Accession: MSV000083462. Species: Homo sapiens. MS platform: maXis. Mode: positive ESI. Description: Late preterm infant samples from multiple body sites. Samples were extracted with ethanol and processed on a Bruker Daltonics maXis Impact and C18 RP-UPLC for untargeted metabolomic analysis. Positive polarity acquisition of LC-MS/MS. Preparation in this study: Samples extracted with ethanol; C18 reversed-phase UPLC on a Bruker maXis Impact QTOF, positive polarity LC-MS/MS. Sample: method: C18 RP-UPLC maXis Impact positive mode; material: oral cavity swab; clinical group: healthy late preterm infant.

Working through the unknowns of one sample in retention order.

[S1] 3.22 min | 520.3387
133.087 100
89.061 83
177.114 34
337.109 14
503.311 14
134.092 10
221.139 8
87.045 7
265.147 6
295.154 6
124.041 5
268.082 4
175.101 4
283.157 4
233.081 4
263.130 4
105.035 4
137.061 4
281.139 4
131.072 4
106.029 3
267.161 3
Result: [M+NH4]+ of C22H46O12, probably undecaethylene glycol, OCCOCCOCCOCCOCCOCCOCCOCCOCCOCCOCCO. Estimated probability 0.82.
Peaks: 503.311 C22H47O12+ (loss of NH3); 221.139 C10H21O5+; 177.114 C8H17O4+; 133.087 C6H13O3+; 89.061 C4H9O2+; 87.045 C4H7O2+
Structure candidates for C22H46O12 [M+NH4]+, most likely first: 82% undecaethylene glycol, OCCOCCOCCOCCOCCOCCOCCOCCOCCOCCOCCO; 18% not listed

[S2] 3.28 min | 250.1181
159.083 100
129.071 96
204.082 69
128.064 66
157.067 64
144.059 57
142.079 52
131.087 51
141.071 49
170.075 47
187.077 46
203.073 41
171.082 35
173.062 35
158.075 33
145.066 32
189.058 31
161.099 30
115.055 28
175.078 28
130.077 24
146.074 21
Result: Tentative composition C14H17O4+. What was isolated is the M+1 isotope of that ion. Estimated probability 0.84.

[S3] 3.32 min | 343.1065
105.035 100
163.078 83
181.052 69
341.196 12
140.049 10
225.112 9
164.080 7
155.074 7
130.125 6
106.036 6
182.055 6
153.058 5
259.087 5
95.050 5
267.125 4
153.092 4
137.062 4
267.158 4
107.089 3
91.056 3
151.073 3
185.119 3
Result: [M+H-H2O]+ of C15H20O10; a weak lead is COc1cc(C(=O)OCC2OC(O)C(O)C(O)C2O)cc(OC)c1O or something close to it. Estimated probability 0.51.
Peaks: 225.112 C12H17O4+; 181.052 C9H9O4+; 163.078 C10H11O2+; 105.035 C7H5O+; 95.050 C6H7O+
Structure candidates for C15H20O10 [M+H-H2O]+, most likely first: 30% COc1cc(C(=O)OCC2OC(O)C(O)C(O)C2O)cc(OC)c1O; 8% Benzoic acid + 1O, 2MeO, O-Hex, COc1cc(C(=O)OC2OC(CO)C(O)C(O)C2O)cc(OC)c1O; 5% COc1cc(C(=O)OC2C(O)OC(CO)C(O)C2O)cc(OC)c1O; 4% COc1cc(C(=O)OC2C(O)C(O)OC(CO)C2O)cc(OC)c1O (in silico); 53% not listed

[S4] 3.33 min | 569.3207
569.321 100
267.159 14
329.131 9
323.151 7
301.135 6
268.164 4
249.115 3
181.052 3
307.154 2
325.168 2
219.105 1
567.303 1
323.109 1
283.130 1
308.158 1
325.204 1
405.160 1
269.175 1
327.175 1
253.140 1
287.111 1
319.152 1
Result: Tentative composition C24H50NaO13+. Another ion of the same compound would help confirm this.

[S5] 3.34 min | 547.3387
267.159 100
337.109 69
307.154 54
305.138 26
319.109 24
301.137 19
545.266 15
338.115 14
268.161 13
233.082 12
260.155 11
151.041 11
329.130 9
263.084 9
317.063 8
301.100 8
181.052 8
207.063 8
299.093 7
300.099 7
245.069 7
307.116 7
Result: Tentative composition C24H51O13+. This scan alone may not settle the call. Some main peaks are unassigned, so the spectrum may be mixed.

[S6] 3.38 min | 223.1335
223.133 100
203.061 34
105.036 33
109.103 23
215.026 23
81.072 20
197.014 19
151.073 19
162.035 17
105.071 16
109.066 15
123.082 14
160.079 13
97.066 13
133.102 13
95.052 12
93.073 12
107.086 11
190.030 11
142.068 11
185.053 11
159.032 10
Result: Tentative composition C13H19O3+. This scan alone may not settle the call. Some main peaks are unassigned, so the spectrum may be mixed.

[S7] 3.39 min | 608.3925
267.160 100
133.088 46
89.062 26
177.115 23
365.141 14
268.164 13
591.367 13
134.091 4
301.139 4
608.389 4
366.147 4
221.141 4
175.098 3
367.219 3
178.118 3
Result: Tentative composition C26H58NO14+. This scan alone may not settle the call. Estimated probability 0.74.
Peaks: 608.389 C26H58NO14+ (precursor); 267.160 C15H23O4+; 133.088 C6H13O3+; 89.062 C4H9O2+

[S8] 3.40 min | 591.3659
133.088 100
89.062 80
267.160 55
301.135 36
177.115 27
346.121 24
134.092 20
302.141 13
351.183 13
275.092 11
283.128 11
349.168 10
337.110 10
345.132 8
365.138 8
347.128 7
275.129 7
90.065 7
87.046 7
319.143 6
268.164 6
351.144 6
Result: [M+H]+ of C26H54O14, probably HO-PEG13-OH, OCCOCCOCCOCCOCCOCCOCCOCCOCCOCCOCCOCCOCCO. This scan alone may not settle the call. Estimated probability 0.78.
Peaks: 319.143 C14H23O8+; 275.129 C16H19O4+; 275.092 C15H15O5+; 267.160 C15H23O4+; 133.088 C6H13O3+; 89.062 C4H9O2+; 87.046 C4H7O2+
Structure candidates for C26H54O14 [M+H]+, most likely first: 78% HO-PEG13-OH, OCCOCCOCCOCCOCCOCCOCCOCCOCCOCCOCCOCCOCCO; 22% not listed

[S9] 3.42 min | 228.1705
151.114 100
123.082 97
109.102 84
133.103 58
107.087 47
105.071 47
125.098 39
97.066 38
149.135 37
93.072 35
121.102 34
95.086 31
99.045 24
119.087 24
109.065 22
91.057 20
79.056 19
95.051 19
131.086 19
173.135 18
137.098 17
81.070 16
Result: Likely formula C13H22O3 ([M+H]+, ion C13H23O3+). What was isolated is the M+1 isotope of that ion. Estimated probability 0.74.

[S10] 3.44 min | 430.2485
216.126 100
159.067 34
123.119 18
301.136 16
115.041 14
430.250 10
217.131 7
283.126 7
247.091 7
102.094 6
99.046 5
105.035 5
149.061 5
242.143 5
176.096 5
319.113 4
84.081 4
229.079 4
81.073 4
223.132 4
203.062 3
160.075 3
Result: [M+H]+ of C21H35NO8, probably COC(=O)CCC(=O)OCCN1C(C)(C)CC(OC(=O)CCC(=O)OC)CC1(C)C. Estimated probability 0.75.
Peaks: 216.126 C10H18NO4+; 149.061 C9H9O2+; 123.119 C9H15+; 115.041 C5H7O3+; 105.035 C7H5O+; 99.046 C5H7O2+; 84.081 C5H10N+ tetrahydropyridinium (piperidine type)
Structure candidates for C21H35NO8 [M+H]+, most likely first: 75% COC(=O)CCC(=O)OCCN1C(C)(C)CC(OC(=O)CCC(=O)OC)CC1(C)C; 25% not listed

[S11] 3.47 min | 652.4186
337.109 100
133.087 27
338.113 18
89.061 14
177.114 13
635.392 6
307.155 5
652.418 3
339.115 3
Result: Tentative composition C28H62NO15+.

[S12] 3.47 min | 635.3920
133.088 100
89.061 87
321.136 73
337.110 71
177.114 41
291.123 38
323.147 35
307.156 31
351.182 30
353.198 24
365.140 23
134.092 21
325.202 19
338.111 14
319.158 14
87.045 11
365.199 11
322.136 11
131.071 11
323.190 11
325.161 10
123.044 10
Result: [M+H]+ of C28H58O15, probably HO-PEG14-OH, OCCOCCOCCOCCOCCOCCOCCOCCOCCOCCOCCOCCOCCOCCO. Class: Organooxygen compounds. Estimated probability 0.77.
Peaks: 325.202 C18H29O5+; 325.161 C24H21O+; 321.136 C17H21O6+; 319.158 C18H23O5+; 307.156 C17H23O5+; 291.123 C16H19O5+; 177.114 C8H17O4+; 133.088 C6H13O3+; 131.071 C6H11O3+; 123.044 C7H7O2+; 89.061 C4H9O2+; 87.045 C4H7O2+
Structure candidates for C28H58O15 [M+H]+, most likely first: 77% HO-PEG14-OH, OCCOCCOCCOCCOCCOCCOCCOCCOCCOCCOCCOCCOCCOCCO; 23% not listed

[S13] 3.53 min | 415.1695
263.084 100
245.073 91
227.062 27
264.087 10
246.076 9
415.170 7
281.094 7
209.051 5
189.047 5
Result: Ranked ion formulas (unconfirmed): C22H27N2O4S+ (score 0.45, explains 100%).

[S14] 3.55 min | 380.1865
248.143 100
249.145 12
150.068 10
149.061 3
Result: [M+H]+ of C18H25N3O6, probably CCCCCC(=O)Cc1cnc2ccn(C3OC(CO)C(O)C3O)c(=O)n12. Estimated probability 0.73.
Peaks: 248.143 C13H18N3O2+; 150.068 C7H8N3O+
Structure candidates for C18H25N3O6 [M+H]+, most likely first: 73% CCCCCC(=O)Cc1cnc2ccn(C3OC(CO)C(O)C3O)c(=O)n12; 27% not listed

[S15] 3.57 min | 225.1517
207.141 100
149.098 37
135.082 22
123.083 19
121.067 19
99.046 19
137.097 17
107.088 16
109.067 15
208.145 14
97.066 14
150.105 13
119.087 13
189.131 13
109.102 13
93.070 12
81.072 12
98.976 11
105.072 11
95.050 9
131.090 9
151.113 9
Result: Losses from the precursor: H2O to 207.141, 2 H2O to 189.131. Low-mass fragments fit 109.102 C8H13+.

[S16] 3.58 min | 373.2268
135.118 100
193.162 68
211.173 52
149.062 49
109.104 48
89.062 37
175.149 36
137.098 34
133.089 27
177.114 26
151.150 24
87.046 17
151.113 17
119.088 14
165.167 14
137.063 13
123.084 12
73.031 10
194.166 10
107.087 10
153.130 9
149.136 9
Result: The ion is C19H33O7+. This scan alone may not settle the call. Some main peaks are unassigned, so the spectrum may be mixed.

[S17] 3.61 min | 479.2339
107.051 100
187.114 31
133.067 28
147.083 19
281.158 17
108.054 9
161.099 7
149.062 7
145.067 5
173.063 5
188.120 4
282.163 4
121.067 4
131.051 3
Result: [M+H]+ of C25H34O9; a weak lead is OCC1OC(OC(CCc2ccc(O)cc2)CC(O)CCc2ccc(O)cc2)C(O)C(O)C1O or something close to it. This scan alone may not settle the call. Estimated probability 0.50.
Peaks: 281.158 C12H25O7+; 145.067 C10H9O+; 133.067 C9H9O+; 107.051 C7H7O+
Structure candidates for C25H34O9 [M+H]+, most likely first: 50% OCC1OC(OC(CCc2ccc(O)cc2)CC(O)CCc2ccc(O)cc2)C(O)C(O)C1O; 4% OCC1OC(OC(CCCCc2ccc(O)c(O)c2)CCc2ccc(O)cc2)C(O)C(O)C1O; 46% not listed

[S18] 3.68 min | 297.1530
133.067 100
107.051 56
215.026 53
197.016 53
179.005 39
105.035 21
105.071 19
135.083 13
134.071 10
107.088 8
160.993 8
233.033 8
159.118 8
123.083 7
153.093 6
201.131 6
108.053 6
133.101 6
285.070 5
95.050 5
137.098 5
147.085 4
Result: Likely metal adduct ion. This scan alone may not settle the call. Estimated probability 0.69.

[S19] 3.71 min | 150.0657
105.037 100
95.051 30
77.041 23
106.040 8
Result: Likely formula C7H7N3O ([M+H]+, ion C7H8N3O+). Some main peaks are unassigned, so the spectrum may be mixed.

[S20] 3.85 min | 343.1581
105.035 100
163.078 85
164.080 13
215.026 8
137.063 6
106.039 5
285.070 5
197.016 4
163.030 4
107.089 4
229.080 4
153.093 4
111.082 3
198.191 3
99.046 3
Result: Likely formula C20H22O5 ([M+H]+, ion C20H23O5+). This scan alone may not settle the call. Estimated probability 0.90.
Peaks: 105.035 C7H5O+
Structure candidates for C20H22O5 [M+H]+, most likely first: 20% Di(propylene glycol) dibenzoate, CC(COCC(C)OC(=O)c1ccccc1)OC(=O)c1ccccc1; 7% 3-(3-benzoyloxypropoxy)propyl benzoate, O=C(OCCCOCCCOC(=O)c1ccccc1)c1ccccc1; 73% not listed

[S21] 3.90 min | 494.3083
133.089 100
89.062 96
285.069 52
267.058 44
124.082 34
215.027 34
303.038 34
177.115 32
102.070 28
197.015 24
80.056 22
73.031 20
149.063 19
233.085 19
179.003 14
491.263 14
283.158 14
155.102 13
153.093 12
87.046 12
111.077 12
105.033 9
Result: Low-mass fragments fit 89.062 C4H9O2+, 87.046 C4H7O2+. Commonly read as 89.062 (polyethylene glycol unit), though other structures fit.

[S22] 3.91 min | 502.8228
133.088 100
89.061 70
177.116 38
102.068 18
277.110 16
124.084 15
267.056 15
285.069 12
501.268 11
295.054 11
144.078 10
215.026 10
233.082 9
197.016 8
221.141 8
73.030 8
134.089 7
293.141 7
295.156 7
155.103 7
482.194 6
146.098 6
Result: Low-mass fragments fit 89.061 C4H9O2+, 73.030 C3H5O2+. Commonly read as 89.061 (polyethylene glycol unit), though other structures fit.
